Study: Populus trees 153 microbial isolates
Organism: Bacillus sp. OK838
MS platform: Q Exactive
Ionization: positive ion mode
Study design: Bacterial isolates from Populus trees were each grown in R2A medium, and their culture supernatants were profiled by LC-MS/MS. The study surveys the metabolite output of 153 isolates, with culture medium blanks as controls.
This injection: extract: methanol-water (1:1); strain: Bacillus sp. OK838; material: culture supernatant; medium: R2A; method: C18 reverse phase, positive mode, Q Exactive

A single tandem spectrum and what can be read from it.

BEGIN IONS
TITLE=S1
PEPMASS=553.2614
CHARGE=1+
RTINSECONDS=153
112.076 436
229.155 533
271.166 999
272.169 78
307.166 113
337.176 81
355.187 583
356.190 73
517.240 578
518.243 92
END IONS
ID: Tentative composition C26H42NaO11+. The call may need more than this one scan.
